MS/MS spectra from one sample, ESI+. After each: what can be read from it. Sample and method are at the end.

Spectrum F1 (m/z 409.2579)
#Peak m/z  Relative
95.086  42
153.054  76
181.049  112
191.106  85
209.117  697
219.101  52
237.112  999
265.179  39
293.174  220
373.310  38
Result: C23H37O6+; most likely C23H36O6 as [M+H]+. No structure assigned. Retention 630 s.
Assigned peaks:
- m/z 293.174 C17H25O4+
- m/z 237.112 C13H17O4+
- m/z 219.101 C13H15O3+
- m/z 209.117 C12H17O3+
- m/z 191.106 C12H15O2+
- m/z 181.049 C9H9O4+
- m/z 153.054 C8H9O3+
- m/z 95.086 C7H11+

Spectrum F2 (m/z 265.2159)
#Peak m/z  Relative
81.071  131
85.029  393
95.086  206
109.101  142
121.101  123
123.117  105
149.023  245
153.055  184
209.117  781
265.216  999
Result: The ion is C17H29O2+. Retention 645 s.
Assigned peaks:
- m/z 265.216 C17H29O2+ precursor
- m/z 123.117 C9H15+
- m/z 109.101 C8H13+
- m/z 95.086 C7H11+
- m/z 85.029 C4H5O2+
- m/z 81.071 C6H9+

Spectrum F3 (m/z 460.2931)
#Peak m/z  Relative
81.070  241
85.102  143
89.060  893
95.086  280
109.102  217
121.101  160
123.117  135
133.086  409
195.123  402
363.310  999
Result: C20H46NO8S+; most likely C20H42O8S as [M+NH4]+. No structure assigned. This scan alone may not settle the call. Retention 636 s.
Assigned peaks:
- m/z 363.310 C20H43O5+
- m/z 195.123 C8H19O5+
- m/z 123.117 C9H15+
- m/z 109.102 C8H13+
- m/z 95.086 C7H11+
- m/z 89.060 C4H9O2+
- m/z 85.102 C6H13+
- m/z 81.070 C6H9+
Ranked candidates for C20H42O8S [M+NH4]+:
- CCCCCCCCCCCCOCCOCCOCCOCCOS(=O)(=O)O, p=0.44
- none of these, p=0.56

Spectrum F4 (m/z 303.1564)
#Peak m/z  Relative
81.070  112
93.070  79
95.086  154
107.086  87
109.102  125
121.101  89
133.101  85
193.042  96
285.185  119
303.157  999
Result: C16H24NaO4+; most likely C16H24O4 as [M+Na]+. No structure assigned. Another ion of the same compound would help confirm this. Retention 587 s.
Assigned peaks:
- m/z 303.157 C16H24NaO4+ precursor
- m/z 109.102 C8H13+
- m/z 107.086 C8H11+
- m/z 95.086 C7H11+
- m/z 93.070 C7H9+
- m/z 81.070 C6H9+

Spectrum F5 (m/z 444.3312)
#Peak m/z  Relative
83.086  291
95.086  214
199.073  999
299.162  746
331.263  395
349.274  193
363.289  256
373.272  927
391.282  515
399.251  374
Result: The ion is C24H46NO6+. This scan alone may not settle the call. Retention 624 s.

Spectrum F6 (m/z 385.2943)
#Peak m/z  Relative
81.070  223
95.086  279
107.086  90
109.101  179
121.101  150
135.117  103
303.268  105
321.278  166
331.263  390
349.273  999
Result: The ion is C22H41O5+. Retention 615 s.

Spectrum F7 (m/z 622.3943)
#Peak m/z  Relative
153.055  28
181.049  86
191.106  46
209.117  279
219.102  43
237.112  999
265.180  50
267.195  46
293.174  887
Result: Ion formula probably C34H56NO9+. Retention 634 s.
Assigned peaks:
- m/z 293.174 C17H25O4+
- m/z 267.195 C16H27O3+
- m/z 265.180 C16H25O3+
- m/z 237.112 C13H17O4+
- m/z 219.102 C13H15O3+
- m/z 209.117 C12H17O3+
- m/z 191.106 C12H15O2+
- m/z 181.049 C9H9O4+

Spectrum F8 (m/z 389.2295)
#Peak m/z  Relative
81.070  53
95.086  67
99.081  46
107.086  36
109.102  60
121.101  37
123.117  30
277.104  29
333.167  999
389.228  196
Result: C21H34NaO5+; most likely C21H34O5 as [M+Na]+. No structure assigned. Retention 642 s.
Assigned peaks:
- m/z 389.228 C21H34NaO5+ precursor
- m/z 333.167 C17H26NaO5+
- m/z 109.102 C8H13+
- m/z 99.081 C6H11O+
- m/z 95.086 C7H11+
- m/z 81.070 C6H9+

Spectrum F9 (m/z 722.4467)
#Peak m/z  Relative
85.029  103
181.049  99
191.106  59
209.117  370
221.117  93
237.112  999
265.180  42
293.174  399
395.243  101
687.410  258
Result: Ion formula probably C39H64NO11+. Retention 645 s.
Assigned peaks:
- m/z 687.410 C39H59O10+
- m/z 395.243 C22H35O6+
- m/z 293.174 C17H25O4+
- m/z 265.180 C16H25O3+
- m/z 237.112 C13H17O4+
- m/z 221.117 C13H17O3+
- m/z 209.117 C12H17O3+
- m/z 191.106 C12H15O2+
- m/z 181.049 C9H9O4+
- m/z 85.029 C4H5O2+

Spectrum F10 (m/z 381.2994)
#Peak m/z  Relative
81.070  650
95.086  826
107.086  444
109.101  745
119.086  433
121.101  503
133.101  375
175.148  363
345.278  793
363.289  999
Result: The ion is C23H41O4+. Retention 626 s.
Assigned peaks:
- m/z 345.278 C23H37O2+
- m/z 175.148 C13H19+
- m/z 119.086 C9H11+
- m/z 109.101 C8H13+
- m/z 107.086 C8H11+
- m/z 95.086 C7H11+
- m/z 81.070 C6H9+

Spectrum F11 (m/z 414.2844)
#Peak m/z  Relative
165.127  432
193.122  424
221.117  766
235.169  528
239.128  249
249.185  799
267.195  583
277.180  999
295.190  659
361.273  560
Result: C22H40NO6+; most likely C22H36O6 as [M+NH4]+. No structure assigned. Retention 612 s.
Assigned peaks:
- m/z 295.190 C17H27O4+
- m/z 267.195 C16H27O3+
- m/z 249.185 C16H25O2+
- m/z 239.128 C13H19O4+
- m/z 235.169 C15H23O2+
- m/z 221.117 C13H17O3+
- m/z 193.122 C12H17O2+
- m/z 165.127 C11H17O+

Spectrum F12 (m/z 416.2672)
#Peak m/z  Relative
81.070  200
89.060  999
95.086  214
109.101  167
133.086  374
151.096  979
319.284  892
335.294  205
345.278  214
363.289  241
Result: Likely 2-[2-(2-dodecoxyethoxy)ethoxy]ethyl hydrogen sulfate, CCCCCCCCCCCCOCCOCCOCCOS(=O)(=O)O or a close isomer (C18H38O7S, [M+NH4]+). Retention 629 s.
Assigned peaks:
- m/z 319.284 C18H39O4+
- m/z 151.096 C6H15O4+
- m/z 109.101 C8H13+
- m/z 95.086 C7H11+
- m/z 89.060 C4H9O2+
- m/z 81.070 C6H9+
Ranked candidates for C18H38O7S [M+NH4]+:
- 2-[2-(2-dodecoxyethoxy)ethoxy]ethyl hydrogen sulfate, CCCCCCCCCCCCOCCOCCOCCOS(=O)(=O)O, p=0.72
- none of these, p=0.28

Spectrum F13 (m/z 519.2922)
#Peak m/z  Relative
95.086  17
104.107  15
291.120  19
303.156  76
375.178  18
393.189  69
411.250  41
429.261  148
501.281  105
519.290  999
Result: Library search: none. No formula scored well. Small ions: 104.107 C5H14NO+, 95.086 C7H11+. Retention 616 s.

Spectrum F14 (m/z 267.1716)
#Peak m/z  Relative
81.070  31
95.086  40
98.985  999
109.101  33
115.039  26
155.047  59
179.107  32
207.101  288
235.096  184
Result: Tentatively Tributyl phosphate, CCCCOP(=O)(OCCCC)OCCCC (C12H27O4P, [M+H]+). Retention 613 s.
Assigned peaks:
- m/z 155.047 C4H12O4P+
- m/z 98.985 H4O4P+
Ranked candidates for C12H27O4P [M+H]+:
- Tributyl phosphate, CCCCOP(=O)(OCCCC)OCCCC, p=0.63
- Triisobutyl phosphate, CC(C)COP(=O)(OCC(C)C)OCC(C)C, p=0.08
- none of these, p=0.29

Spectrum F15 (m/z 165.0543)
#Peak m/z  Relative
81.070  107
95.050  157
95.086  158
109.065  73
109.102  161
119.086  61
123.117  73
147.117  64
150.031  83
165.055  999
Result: The ion is C9H9O3+. Retention 585 s.

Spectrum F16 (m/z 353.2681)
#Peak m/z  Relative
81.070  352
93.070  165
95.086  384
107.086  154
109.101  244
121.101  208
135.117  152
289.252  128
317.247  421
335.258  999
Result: C21H37O4+; most likely C21H36O4 as [M+H]+. No structure assigned. Retention 603 s.
Assigned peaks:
- m/z 335.258 C21H35O3+
- m/z 135.117 C10H15+
- m/z 109.101 C8H13+
- m/z 107.086 C8H11+
- m/z 95.086 C7H11+
- m/z 93.070 C7H9+
- m/z 81.070 C6H9+

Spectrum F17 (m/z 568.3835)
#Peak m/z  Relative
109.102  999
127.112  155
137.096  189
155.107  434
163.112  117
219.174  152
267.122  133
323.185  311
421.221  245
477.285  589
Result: C31H54NO8+; most likely C31H50O8 as [M+NH4]+. No structure assigned. Retention 627 s.
Assigned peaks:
- m/z 323.185 C18H27O5+
- m/z 267.122 C14H19O5+
- m/z 219.174 C15H23O+
- m/z 163.112 C11H15O+
- m/z 155.107 C9H15O2+
- m/z 137.096 C9H13O+
- m/z 127.112 C8H15O+
- m/z 109.102 C8H13+

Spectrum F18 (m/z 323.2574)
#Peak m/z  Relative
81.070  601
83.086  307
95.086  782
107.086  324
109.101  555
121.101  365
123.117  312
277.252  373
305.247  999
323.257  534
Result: The ion is C20H35O3+. Retention 627 s.
Assigned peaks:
- m/z 323.257 C20H35O3+ precursor
- m/z 277.252 C19H33O+
- m/z 123.117 C9H15+
- m/z 109.101 C8H13+
- m/z 107.086 C8H11+
- m/z 95.086 C7H11+
- m/z 83.086 C6H11+
- m/z 81.070 C6H9+

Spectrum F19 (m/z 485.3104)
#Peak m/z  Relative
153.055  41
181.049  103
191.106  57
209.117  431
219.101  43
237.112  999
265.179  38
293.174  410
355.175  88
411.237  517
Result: C26H45O8+; most likely C26H44O8 as [M+H]+. No structure assigned. Retention 610 s.
Assigned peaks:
- m/z 411.237 C22H35O7+
- m/z 237.112 C13H17O4+
- m/z 219.101 C13H15O3+
- m/z 209.117 C12H17O3+
- m/z 191.106 C12H15O2+
- m/z 181.049 C9H9O4+
- m/z 153.055 C8H9O3+
Ranked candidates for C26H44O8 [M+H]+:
- tetrabutyl cyclohexane-1,2,4,5-tetracarboxylate, CCCCOC(=O)C1CC(C(=O)OCCCC)C(C(=O)OCCCC)CC1C(=O)OCCCC, p=0.20
- CC(C)COC(=O)C1CC(C(=O)OCC(C)C)C(C(=O)OCC(C)C)CC1C(=O)OCC(C)C, p=0.16
- tetrabutyl cyclohexane-1,1,2,2-tetracarboxylate, CCCCOC(=O)C1(C(=O)OCCCC)CCCCC1(C(=O)OCCCC)C(=O)OCCCC, p=0.04
- CC(C)COC(=O)C1(C(=O)OCC(C)C)CCCCC1(C(=O)OCC(C)C)C(=O)OCC(C)C, p=0.03
- none of these, p=0.57

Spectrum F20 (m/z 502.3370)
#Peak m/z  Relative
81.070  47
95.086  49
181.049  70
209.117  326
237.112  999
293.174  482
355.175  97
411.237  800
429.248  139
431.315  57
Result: Ion formula probably C26H48NO8+. Retention 610 s.

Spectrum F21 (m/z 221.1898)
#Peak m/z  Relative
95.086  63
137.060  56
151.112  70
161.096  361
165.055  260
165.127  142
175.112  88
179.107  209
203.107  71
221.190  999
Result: C15H25O+; most likely C15H24O as [M+H]+. No structure assigned. Retention 643 s.

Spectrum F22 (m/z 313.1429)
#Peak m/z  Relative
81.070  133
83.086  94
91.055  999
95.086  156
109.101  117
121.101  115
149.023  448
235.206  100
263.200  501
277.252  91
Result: [M+H]+ of C19H20O4; a weak lead is Benzyl butyl phthalate, CCCCOC(=O)c1ccccc1C(=O)OCc1ccccc1 or something close to it. Retention 631 s.
Assigned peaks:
- m/z 149.023 C8H5O3+
- m/z 109.101 C8H13+
- m/z 95.086 C7H11+
- m/z 91.055 C7H7+
- m/z 83.086 C6H11+
- m/z 81.070 C6H9+

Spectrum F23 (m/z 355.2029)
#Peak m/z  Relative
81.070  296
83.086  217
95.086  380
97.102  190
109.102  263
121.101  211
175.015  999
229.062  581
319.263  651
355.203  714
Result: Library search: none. No formula scored well. Small ions: 109.102 C8H13+, 97.102 C7H13+, 95.086 C7H11+, 83.086 C6H11+, 81.070 C6H9+. Retention 645 s.

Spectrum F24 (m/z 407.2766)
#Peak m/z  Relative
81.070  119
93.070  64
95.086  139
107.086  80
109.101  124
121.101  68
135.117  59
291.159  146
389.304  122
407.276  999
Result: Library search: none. No formula scored well. Small ions: 135.117 C10H15+, 109.101 C8H13+, 107.086 C8H11+, 95.086 C7H11+, 93.070 C7H9+, 81.070 C6H9+. Retention 630 s.

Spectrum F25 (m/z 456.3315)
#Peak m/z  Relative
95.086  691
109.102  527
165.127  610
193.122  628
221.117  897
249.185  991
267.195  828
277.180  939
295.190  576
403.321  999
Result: Ion formula probably C25H46NO6+. Another ion of the same compound would help confirm this. Retention 646 s.
Assigned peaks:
- m/z 295.190 C17H27O4+
- m/z 267.195 C16H27O3+
- m/z 249.185 C16H25O2+
- m/z 221.117 C13H17O3+
- m/z 193.122 C12H17O2+
- m/z 165.127 C11H17O+
- m/z 109.102 C8H13+
- m/z 95.086 C7H11+

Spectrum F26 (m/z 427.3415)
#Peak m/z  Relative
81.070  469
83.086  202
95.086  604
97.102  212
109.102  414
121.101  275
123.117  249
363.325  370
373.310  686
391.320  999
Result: C25H47O5+; most likely C25H46O5 as [M+H]+. No structure assigned. Retention 644 s.
Assigned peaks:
- m/z 373.310 C25H41O2+
- m/z 363.325 C24H43O2+
- m/z 123.117 C9H15+
- m/z 109.102 C8H13+
- m/z 97.102 C7H13+
- m/z 95.086 C7H11+
- m/z 83.086 C6H11+
- m/z 81.070 C6H9+

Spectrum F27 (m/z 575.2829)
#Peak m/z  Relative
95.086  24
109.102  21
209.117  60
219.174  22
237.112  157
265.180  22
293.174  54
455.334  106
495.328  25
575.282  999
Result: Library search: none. No formula scored well. Precursor loses SO3 to 495.328. Small ions: 109.102 C8H13+, 95.086 C7H11+. Retention 644 s.

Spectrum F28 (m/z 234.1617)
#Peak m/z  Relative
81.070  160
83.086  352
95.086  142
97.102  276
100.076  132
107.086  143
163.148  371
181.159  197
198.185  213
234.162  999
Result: Ion formula probably C12H25ClNO+. Retention 588 s.
Assigned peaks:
- m/z 234.162 C12H25ClNO+ precursor
- m/z 198.185 C12H24NO+
- m/z 107.086 C8H11+
- m/z 100.076 C5H10NO+
- m/z 97.102 C7H13+
- m/z 95.086 C7H11+
- m/z 83.086 C6H11+
- m/z 81.070 C6H9+

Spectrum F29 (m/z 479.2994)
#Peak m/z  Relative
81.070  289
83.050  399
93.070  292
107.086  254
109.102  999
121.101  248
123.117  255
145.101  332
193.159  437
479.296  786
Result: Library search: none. Formula candidates: C27H43O7+, score 0.71. Assuming C27H43O7+: fragments: 193.159 C13H21O+, 145.101 C11H13+, 123.117 C9H15+, 109.102 C8H13+, 107.086 C8H11+, 93.070 C7H9+, 83.050 C5H7O+, 81.070 C6H9+. Retention 617 s.

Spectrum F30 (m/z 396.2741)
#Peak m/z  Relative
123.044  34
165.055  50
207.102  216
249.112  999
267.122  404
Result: Ion formula probably C22H38NO5+. Some main peaks are unassigned, so the spectrum may be mixed. Retention 641 s.

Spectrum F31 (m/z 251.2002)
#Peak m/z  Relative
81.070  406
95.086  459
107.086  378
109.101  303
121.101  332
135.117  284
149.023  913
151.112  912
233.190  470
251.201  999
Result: The ion is C16H27O2+. Retention 605 s.
Assigned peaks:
- m/z 251.201 C16H27O2+ precursor
- m/z 233.190 C16H25O+
- m/z 151.112 C10H15O+
- m/z 135.117 C10H15+
- m/z 109.101 C8H13+
- m/z 107.086 C8H11+
- m/z 95.086 C7H11+
- m/z 81.070 C6H9+

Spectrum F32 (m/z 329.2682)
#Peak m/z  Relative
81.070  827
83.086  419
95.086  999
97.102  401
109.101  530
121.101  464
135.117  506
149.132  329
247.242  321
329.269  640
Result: Probably MG 16:1, C19H36O4, as [M+H]+. Retention 636 s.
Assigned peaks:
- m/z 329.269 C19H37O4+ precursor
- m/z 247.242 C18H31+
- m/z 149.132 C11H17+
- m/z 135.117 C10H15+
- m/z 109.101 C8H13+
- m/z 97.102 C7H13+
- m/z 95.086 C7H11+
- m/z 83.086 C6H11+
- m/z 81.070 C6H9+

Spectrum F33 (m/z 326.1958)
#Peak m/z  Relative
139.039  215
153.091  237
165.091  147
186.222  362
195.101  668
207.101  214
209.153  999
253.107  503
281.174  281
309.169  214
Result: C17H28NO5+; most likely C17H24O5 as [M+NH4]+. No structure assigned. Retention 614 s.
Assigned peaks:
- m/z 281.174 C16H25O4+
- m/z 253.107 C13H17O5+
- m/z 209.153 C13H21O2+
- m/z 207.101 C12H15O3+
- m/z 195.101 C11H15O3+
- m/z 165.091 C10H13O2+
- m/z 153.091 C9H13O2+
- m/z 139.039 C7H7O3+

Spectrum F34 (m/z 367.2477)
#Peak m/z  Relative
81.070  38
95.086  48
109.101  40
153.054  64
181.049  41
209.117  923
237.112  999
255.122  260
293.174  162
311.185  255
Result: C21H35O5+; most likely C21H34O5 as [M+H]+. No structure assigned. Retention 642 s.
Assigned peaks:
- m/z 293.174 C17H25O4+
- m/z 255.122 C13H19O5+
- m/z 237.112 C13H17O4+
- m/z 209.117 C12H17O3+
- m/z 181.049 C9H9O4+
- m/z 153.054 C8H9O3+
- m/z 95.086 C7H11+

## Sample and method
Source given for the study: environmental samples
Acquired on: Q Exactive
Study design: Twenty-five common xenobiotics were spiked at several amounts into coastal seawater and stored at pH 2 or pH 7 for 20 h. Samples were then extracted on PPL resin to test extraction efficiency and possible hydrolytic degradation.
Sample metadata: material: seawater extracted on PPL resin; setting: coastal seawater pier; storage ph: 7; treatment: xenobiotic mix spike; time: 20 h; dose: 10 ng
Project: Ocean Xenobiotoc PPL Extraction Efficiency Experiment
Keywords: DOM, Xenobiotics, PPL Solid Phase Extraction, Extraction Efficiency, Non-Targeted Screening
